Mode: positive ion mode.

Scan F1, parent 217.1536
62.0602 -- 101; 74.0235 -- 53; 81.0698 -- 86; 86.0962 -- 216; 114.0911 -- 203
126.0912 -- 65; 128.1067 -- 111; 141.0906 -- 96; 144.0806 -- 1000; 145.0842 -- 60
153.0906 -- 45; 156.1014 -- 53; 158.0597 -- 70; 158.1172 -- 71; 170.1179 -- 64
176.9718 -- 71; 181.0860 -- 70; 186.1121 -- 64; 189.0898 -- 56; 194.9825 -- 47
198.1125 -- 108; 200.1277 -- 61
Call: Low-mass fragments fit 158.1172 C8H16NO2+, 156.1014 C8H14NO2+, 141.0906 C8H13O2+, 128.1067 C7H14NO+, 126.0912 C7H12NO+, 114.0911 C6H12NO+, 86.0962 C5H12N+, 81.0698 C6H9+, 74.0235 C2H4NO2+, 62.0602 C2H8NO+. Often a marker: 86.0962 (leucine or isoleucine immonium); isomers are possible. Formula candidates: C10H21N2O3+ (56% of fragment height). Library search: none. Retention 1.6 min.

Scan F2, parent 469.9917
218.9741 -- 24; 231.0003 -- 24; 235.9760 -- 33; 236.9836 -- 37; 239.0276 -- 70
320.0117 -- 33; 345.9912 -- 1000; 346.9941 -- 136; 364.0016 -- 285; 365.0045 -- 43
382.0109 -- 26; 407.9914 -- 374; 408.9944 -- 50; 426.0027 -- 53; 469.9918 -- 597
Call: No formula scored well. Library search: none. Retention 1.6 min.

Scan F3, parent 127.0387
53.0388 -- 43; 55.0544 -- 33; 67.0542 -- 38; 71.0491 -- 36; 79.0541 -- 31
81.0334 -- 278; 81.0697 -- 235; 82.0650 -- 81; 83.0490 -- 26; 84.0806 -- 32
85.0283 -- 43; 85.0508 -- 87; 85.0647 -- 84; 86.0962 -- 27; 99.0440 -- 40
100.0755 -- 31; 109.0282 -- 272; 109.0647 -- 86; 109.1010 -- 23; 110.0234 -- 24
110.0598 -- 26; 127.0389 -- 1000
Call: Precursor loses H2O to 109.0282, C2H2O to 85.0283, CH2O2 to 81.0334, C2H2O3 to 53.0388. Low-mass fragments fit 109.0282 C6H5O2+, 99.0440 C5H7O2+, 85.0283 C4H5O2+, 83.0490 C5H7O+, 81.0334 C5H5O+, 79.0541 C6H7+, 71.0491 C4H7O+, 67.0542 C5H7+, 55.0544 C4H7+, 53.0388 C4H5+. No formula scored well. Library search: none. Retention 1.6 min.

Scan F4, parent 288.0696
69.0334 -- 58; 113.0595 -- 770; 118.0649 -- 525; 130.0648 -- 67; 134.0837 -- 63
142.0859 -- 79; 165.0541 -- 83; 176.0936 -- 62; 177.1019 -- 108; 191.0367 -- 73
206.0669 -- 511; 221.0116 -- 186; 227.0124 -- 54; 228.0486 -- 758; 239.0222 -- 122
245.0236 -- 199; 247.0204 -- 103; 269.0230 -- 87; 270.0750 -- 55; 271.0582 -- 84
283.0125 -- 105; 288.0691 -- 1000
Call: Precursor loses C2H4O2 to 228.0486. Low-mass fragments fit 142.0859 C7H12NO2+, 130.0648 C9H8N+, 118.0649 C8H8N+, 113.0595 C6H9O2+, 69.0334 C4H5O+. No formula scored well. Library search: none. Retention 1.6 min.

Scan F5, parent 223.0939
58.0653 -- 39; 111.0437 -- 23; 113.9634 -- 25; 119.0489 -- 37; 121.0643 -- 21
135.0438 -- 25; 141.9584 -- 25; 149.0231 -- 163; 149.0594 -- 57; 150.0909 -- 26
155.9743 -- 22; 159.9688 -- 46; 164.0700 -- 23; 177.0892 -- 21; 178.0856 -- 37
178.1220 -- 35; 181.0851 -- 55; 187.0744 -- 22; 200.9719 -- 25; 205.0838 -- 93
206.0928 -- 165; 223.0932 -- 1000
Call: Best ion formula, uncertain: C10H16NaO4+. This ion alone may not settle the call. Retention 1.6 min.

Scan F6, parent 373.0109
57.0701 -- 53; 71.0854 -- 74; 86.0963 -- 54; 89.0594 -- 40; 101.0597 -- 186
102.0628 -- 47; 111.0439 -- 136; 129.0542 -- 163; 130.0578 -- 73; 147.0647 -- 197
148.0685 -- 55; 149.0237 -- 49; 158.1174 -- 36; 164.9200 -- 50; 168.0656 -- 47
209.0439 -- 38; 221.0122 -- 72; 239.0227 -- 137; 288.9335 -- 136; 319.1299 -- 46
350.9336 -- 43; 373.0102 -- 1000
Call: Low-mass fragments fit 168.0656 C8H10NO3+, 158.1174 C8H16NO2+, 147.0647 C6H11O4+, 129.0542 C6H9O3+, 111.0439 C6H7O2+, 101.0597 C5H9O2+, 89.0594 C4H9O2+, 86.0963 C5H12N+, 71.0854 C5H11+, 57.0701 C4H9+. Often a marker: 89.0594 (polyethylene glycol unit), 86.0963 (leucine or isoleucine immonium); isomers are possible. No formula scored well. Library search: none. Retention 1.7 min.

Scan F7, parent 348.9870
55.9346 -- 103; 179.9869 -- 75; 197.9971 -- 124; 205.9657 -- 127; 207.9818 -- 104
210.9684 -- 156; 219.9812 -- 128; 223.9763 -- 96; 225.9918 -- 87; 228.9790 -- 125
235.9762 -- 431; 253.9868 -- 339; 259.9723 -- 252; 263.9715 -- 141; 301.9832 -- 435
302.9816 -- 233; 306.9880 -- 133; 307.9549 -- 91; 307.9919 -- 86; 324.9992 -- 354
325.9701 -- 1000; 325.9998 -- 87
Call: Likely inorganic or metal-containing ion. Retention 1.6 min.

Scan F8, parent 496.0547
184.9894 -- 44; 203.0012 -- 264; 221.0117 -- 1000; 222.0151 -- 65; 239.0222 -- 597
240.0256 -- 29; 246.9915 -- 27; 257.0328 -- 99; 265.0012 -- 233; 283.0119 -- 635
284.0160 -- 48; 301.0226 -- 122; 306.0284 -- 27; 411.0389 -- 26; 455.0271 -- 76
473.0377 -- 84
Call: Formula candidates: C20H20NO10P2+ (92% of fragment height). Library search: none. Retention 1.6 min.

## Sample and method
Species: Alternaria
Acquired on: Q Exactive
Extract: ethyl acetate
Time: 3 weeks
Method: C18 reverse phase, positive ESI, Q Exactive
Material: fungal culture extract
Project: Chemical and Genetic Fungal Diversity
Accession: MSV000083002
